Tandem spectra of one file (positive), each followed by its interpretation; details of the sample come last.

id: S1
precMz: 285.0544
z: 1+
188.071 <100> "C11H10NO2+ from *C(Cc1c[nH]c2ccccc12)C(=O)O"
146.060 <28> "C9H8NO+"
205.097 <18> "C11H13N2O2+ from *NC(Cc1c[nH]c2ccccc12)C(=O)O"
189.074 <12>
159.092 <4> "C10H11N2+ tryptophan immonium"
144.081 <4> "C10H10N+"
147.063 <3>
203.082 <2>
206.101 <2>
132.081 <2>
118.065 <1>
Call: [M+H]+ of C11H12N2O5S, probably 3-(1H-indol-3-yl)-2-(sulfoamino)propanoic acid, O=C(O)C(Cc1c[nH]c2ccccc12)NS(=O)(=O)O. (p = 0.71). Retention time: 43 s.
Candidates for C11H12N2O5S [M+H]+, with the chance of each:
  3-(1H-indol-3-yl)-2-(sulfoamino)propanoic acid, O=C(O)C(Cc1c[nH]c2ccccc12)NS(=O)(=O)O, p=0.71
  none of these, p=0.29

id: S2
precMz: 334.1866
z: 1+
334.187 <100> "precursor"
85.029 <89> "C4H5O2+"
137.060 <63> "C8H9O2+"
60.081 <25> "C3H10N+"
149.060 <14> "C9H9O2+"
150.063 <13>
216.123 <12> "C10H18NO4+"
155.071 <12> "C8H11O3+"
113.060 <10> "C6H9O2+"
145.050 <9> "C6H9O4+"
70.066 <9> "C4H8N+"
257.102 <9> "C12H17O6+ (C3H11NO lost)"
109.065 <9> "C7H9O+"
144.102 <8> "C7H14NO2+"
67.055 <8> "C5H7+"
173.081 <8> "C8H13O4+"
84.081 <8> "C5H10N+"
128.071 <7> "C6H10NO2+"
Call: Probably CAR 8:1;O3, C15H27NO7, as [M+H]+. (p = 0.78). Retention time: 44 s.

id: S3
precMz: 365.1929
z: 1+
206.103 <100> "C8H16NO5+"
365.192 <92> "precursor"
74.060 <89> "C3H8NO+"
110.071 <79>
251.151 <71>
215.139 <67> "C10H19N2O3+"
223.156 <63>
70.066 <60> "C4H8N+"
311.161 <60> "C15H23N2O5+ (3 H2O lost)"
87.044 <55> "C4H7O2+"
233.150 <54> "C10H21N2O4+"
132.102 <46> "C6H14NO2+"
188.092 <40> "C8H14NO4+"
167.107 <38> "C10H15O2+"
86.097 <37> "C5H12N+"
170.082 <33> "C8H12NO3+"
144.102 <29> "C7H14NO2+"
299.160 <24> "C14H23N2O5+ (CH6O3 lost)"
Call: C15H29N2O8+; most likely C15H28N2O8 as [M+H]+. No structure assigned. (p = 0.82). Retention time: 45 s.

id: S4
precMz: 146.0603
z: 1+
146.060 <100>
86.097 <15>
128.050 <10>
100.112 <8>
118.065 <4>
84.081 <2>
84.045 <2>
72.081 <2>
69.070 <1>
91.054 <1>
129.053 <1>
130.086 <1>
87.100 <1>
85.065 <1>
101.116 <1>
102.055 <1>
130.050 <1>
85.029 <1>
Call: Composition C9H8NO+; not identified further. Possibly formed in the source. Retention time: 46 s.

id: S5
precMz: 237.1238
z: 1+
132.048 <100>
175.123 <42> "C11H15N2+ (CH2O3 lost)"
148.112 <38> "C10H14N+ (C2H3NO3 lost)"
86.060 <36> "C4H8NO+"
174.059 <31>
137.108 <27> "C8H13N2+"
192.069 <24>
101.060 <21> "C5H9O2+"
192.077 <18>
133.032 <17>
105.034 <17> "C7H5O+"
237.124 <16> "precursor"
149.060 <11> "C9H9O2+ (C3H8N2O lost)"
163.076 <11> "C10H11O2+ (C2H6N2O lost)"
55.055 <11> "C4H7+"
158.097 <9> "C11H12N+ (CH5NO3 lost)"
59.050 <8> "C3H7O+"
84.081 <7> "C5H10N+"
Call: Best ion formula, uncertain: C12H17N2O3+. (p = 0.73). Retention time: 46 s.

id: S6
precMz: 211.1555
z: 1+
211.155 <100> "precursor"
193.145 <96> "C10H17N4+ (H2O lost)"
149.060 <78>
105.034 <49> "C7H5O+"
151.123 <42> "C9H15N2+ (CH4N2O lost)"
110.071 <32> "C5H8N3+"
127.098 <24> "C5H11N4+ (C5H8O lost)"
194.148 <13>
150.063 <8>
70.066 <6> "C4H8N+"
126.022 <5>
194.081 <5>
152.071 <4>
69.045 <4> "C3H5N2+"
84.081 <4>
107.049 <4>
166.087 <3>
163.058 <3>
Call: Best ion formula, uncertain: C10H19N4O+. (p = 0.70). Retention time: 47 s.

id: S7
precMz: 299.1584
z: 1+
142.048 <100> "C4H9NNaO3+"
255.132 <87> "C10H20N2NaO4+ (C2H4O lost)"
195.113 <79> "C10H15N2O2+"
254.150 <78>
299.159 <62> "precursor"
84.081 <32> "C5H10N+"
186.074 <26> "C6H13NNaO4+"
70.066 <23> "C4H8N+"
129.102 <22> "C6H13N2O+"
187.108 <19> "C8H15N2O3+"
213.124 <15> "C10H17N2O3+ (C2H7NaO2 lost)"
126.092 <14> "C7H12NO+"
194.129 <12>
146.060 <10> "C9H8NO+"
116.071 <10> "C5H10NO2+"
196.116 <10>
212.140 <10>
86.097 <8> "C5H12N+"
Call: C12H24N2NaO5+; most likely C12H24N2O5 as [M+Na]+. No structure assigned. Class: Carboxylic acids and derivatives. This ion alone may not settle the call. (p = 0.89). Retention time: 47 s.

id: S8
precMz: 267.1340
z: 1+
112.087 <100>
267.133 <25> "precursor"
95.061 <22> "C5H7N2+"
250.108 <20> "C13H16NO4+ (NH3 lost)"
128.107 <19> "C7H14NO+"
70.066 <17> "C4H8N+"
86.097 <13> "C5H12N+"
134.097 <10> "C9H12N+"
249.172 <9>
113.090 <7>
163.076 <6> "C10H11O2+"
149.024 <5> "C8H5O3+"
105.034 <5> "C7H5O+"
74.060 <5> "C3H8NO+"
120.066 <4> "C4H10NO3+"
193.134 <4> "C11H17N2O+ (C2H2O3 lost)"
206.118 <4> "C12H16NO2+ (CH3NO2 lost)"
179.116 <4>
Call: Composition C13H19N2O4+; not identified further. This scan alone may not settle the call. (p = 0.94). Retention time: 49 s.
Candidates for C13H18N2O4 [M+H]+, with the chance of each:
  2-(4-aminobutanoylamino)-3-(4-hydroxyphenyl)propanoic acid, NCCCC(=O)NC(Cc1ccc(O)cc1)C(=O)O, p=0.19
  H-Thr-Phe-OH, CC(O)C(N)C(=O)NC(Cc1ccccc1)C(=O)O, p=0.03
  none of these, p=0.78

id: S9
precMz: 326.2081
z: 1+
70.066 <100> "C4H8N+"
213.124 <83> "C10H17N2O3+"
183.149 <37> "C10H19N2O+"
211.144 <33> "C11H19N2O2+"
116.071 <27> "C5H10NO2+"
86.097 <21> "C5H12N+"
326.208 <18> "precursor"
84.081 <14> "C5H10N+"
262.081 <12>
98.060 <12> "C5H8NO+"
214.127 <8>
126.055 <8> "C6H8NO2+"
205.990 <7>
130.087 <6> "C6H12NO2+"
128.071 <6> "C6H10NO2+"
212.090 <6>
110.071 <5> "C5H8N3+"
126.091 <5> "C7H12NO+"
Call: [M+H]+ of C16H27N3O4; a weak lead is Ile-Pro-Pro, CCC(C)C(N)C(=O)N1CCCC1C(=O)N1CCCC1C(=O)O or something close to it. (p = 0.54). Retention time: 49 s.
Candidates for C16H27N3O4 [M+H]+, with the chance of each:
  Ile-Pro-Pro, CCC(C)C(N)C(=O)N1CCCC1C(=O)N1CCCC1C(=O)O, p=0.54
  Leu-Pro-Pro, CC(C)CC(N)C(=O)N1CCCC1C(=O)N1CCCC1C(=O)O, p=0.13
  none of these, p=0.33

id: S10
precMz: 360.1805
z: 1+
163.076 <100> "C10H11O2+"
105.034 <31> "C7H5O+"
86.097 <19>
164.079 <13>
72.081 <12>
84.081 <10>
232.170 <6> "C15H22NO+"
70.066 <5>
164.035 <5> "C8H6NO3+"
185.165 <4>
130.086 <4>
146.118 <4>
132.102 <4>
116.071 <3>
189.123 <2>
106.037 <2>
214.159 <2>
165.055 <2>
Call: [M+NH4]+ of C20H22O5; best candidate, uncertain: Di(propylene glycol) dibenzoate, CC(COCC(C)OC(=O)c1ccccc1)OC(=O)c1ccccc1. Class: Benzene and substituted derivatives. (p = 0.58). Retention time: 50 s.
Candidates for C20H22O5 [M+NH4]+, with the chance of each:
  Di(propylene glycol) dibenzoate, CC(COCC(C)OC(=O)c1ccccc1)OC(=O)c1ccccc1, p=0.58
  2-(2-benzoyloxypropoxy)propyl benzoate, CC(COC(=O)c1ccccc1)OCC(C)OC(=O)c1ccccc1, p=0.14
  2-(1-benzoyloxypropan-2-yloxy)propyl benzoate, CC(COC(=O)c1ccccc1)OC(C)COC(=O)c1ccccc1, p=0.06
  3-(3-benzoyloxypropoxy)propyl benzoate, O=C(OCCCOCCCOC(=O)c1ccccc1)c1ccccc1, p=0.04
  none of these, p=0.18

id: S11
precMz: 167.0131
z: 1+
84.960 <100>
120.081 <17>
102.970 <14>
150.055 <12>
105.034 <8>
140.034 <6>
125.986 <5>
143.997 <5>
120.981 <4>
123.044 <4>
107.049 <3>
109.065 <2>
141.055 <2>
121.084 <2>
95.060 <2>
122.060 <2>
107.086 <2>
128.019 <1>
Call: Reads as calcium adduct ion (CaC5H7N2O2+). (p = 0.86). Retention time: 50 s.

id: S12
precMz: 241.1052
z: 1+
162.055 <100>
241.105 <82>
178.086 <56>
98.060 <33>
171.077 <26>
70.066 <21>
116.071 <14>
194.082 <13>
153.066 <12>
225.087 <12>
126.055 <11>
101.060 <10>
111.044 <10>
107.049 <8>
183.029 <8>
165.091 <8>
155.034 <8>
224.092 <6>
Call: Fragments with one fitting formula: 171.077 C7H11N2O3+, 155.034 C7H7O4+, 116.071 C5H10NO2+, 107.049 C7H7O+, 101.060 C5H9O2+, 98.060 C5H8NO+, 70.066 C4H8N+. Commonly read as 70.066 (proline immonium), though other structures fit. Retention time: 51 s.

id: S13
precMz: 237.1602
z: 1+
237.160 <100> "precursor"
220.134 <63> "C13H18NO2+ (NH3 lost)"
137.108 <44> "C8H13N2+"
72.081 <37> "C4H10N+"
149.060 <32> "C9H9O2+ (C4H12N2 lost)"
101.060 <29> "C5H9O2+"
192.065 <21>
55.055 <20> "C4H7+"
132.048 <14>
121.065 <12> "C8H9O+"
105.034 <12> "C7H5O+"
221.137 <10>
163.076 <9> "C10H11O2+ (C3H10N2 lost)"
188.034 <8>
206.045 <8>
59.050 <7> "C3H7O+"
83.049 <5> "C5H7O+"
178.050 <5>
Call: C13H21N2O2+; most likely C13H20N2O2 as [M+H]+. No structure assigned. (p = 0.82). Retention time: 51 s.
Candidates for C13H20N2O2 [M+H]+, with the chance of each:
  N-(4-aminobutyl)-3-(4-hydroxyphenyl)propanimidic acid, NCCCCNC(=O)CCc1ccc(O)cc1, p=0.23
  N-(4-aminobutyl)-3-(2-hydroxyphenyl)propanamide, NCCCCNC(=O)CCc1ccccc1O, p=0.12
  none of these, p=0.65

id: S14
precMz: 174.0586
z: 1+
156.012 <100>
87.044 <78> "C4H7O2+ (C3H5NS lost)"
86.060 <44> "C4H8NO+ (C3H4OS lost)"
132.048 <42> "C5H10NOS+ (C2H2O lost)"
97.065 <41> "C6H9O+ (CH3NOS lost)"
55.018 <40> "C3H3O+"
88.112 <27>
146.061 <22>
71.049 <21> "C4H7O+"
145.076 <21>
159.065 <19>
93.070 <18> "C7H9+ (H3NO2S lost)"
95.086 <18> "C7H11+ (HNO2S lost)"
99.044 <17> "C5H7O2+ (C2H5NS lost)"
115.076 <15> "C6H11O2+ (CHNS lost)"
70.066 <14> "C4H8N+"
115.021 <14> "C5H7OS+ (C2H5NO lost)"
139.076 <14>
Call: Best ion formula, uncertain: C7H12NO2S+. (p = 0.54). Retention time: 51 s.
Candidates, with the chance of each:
  3-(2-acetamidoethylsulfanyl)propanoic acid, CC(=O)NCCSCCC(=O)O as [M+H-H2O]+, p=0.28
  S-(2-acetamidoethyl) prop-2-enethioate, C=CC(=O)SCCNC(C)=O as [M+H]+, p=0.10
  CC(=O)NCCSC(=O)C(C)O as [M+H-H2O]+ (in silico), p=0.03
  none of these, p=0.59

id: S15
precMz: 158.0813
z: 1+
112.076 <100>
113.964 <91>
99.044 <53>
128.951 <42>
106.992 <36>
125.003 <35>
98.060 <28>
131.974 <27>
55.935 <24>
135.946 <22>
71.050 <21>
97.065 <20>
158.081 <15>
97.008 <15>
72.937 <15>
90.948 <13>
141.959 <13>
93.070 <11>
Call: C7H12NO3+; most likely C7H11NO3 as [M+H]+. No structure assigned. Some main peaks are unassigned, so the spectrum may be mixed. Retention time: 52 s.

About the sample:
Source: Mus musculus
Acquired on: Q Exactive
Sample: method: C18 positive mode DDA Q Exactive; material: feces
Data set: Maternal Infant Mouse Antibiotics
Repository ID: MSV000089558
